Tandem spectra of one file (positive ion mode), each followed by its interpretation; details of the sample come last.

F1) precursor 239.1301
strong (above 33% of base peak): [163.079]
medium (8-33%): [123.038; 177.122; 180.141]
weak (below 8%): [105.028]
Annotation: Ion formula probably C13H19O4+. This scan alone may not settle the call. Much of the strong signal is not assigned to this ion. It comes off at 9.2 min.

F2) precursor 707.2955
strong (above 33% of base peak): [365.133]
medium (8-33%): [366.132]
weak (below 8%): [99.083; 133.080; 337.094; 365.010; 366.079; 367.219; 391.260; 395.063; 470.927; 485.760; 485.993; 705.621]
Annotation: Formula candidates: C37H47N4O6S2+ (73% of fragment height). It comes off at 9.7 min.

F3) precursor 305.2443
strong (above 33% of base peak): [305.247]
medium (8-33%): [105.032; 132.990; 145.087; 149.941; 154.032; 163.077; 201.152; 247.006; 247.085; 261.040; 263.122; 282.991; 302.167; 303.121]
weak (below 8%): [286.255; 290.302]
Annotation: The ion is C18H34NaO2+. Another ion of the same compound would help confirm this. Much of the strong signal is not assigned to this ion. It comes off at 5.0 min.

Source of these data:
Instrument: maXis
Study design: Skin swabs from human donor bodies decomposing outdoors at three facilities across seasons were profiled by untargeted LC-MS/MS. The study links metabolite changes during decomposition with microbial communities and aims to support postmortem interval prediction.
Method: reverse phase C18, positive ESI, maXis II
Run type: blank
Data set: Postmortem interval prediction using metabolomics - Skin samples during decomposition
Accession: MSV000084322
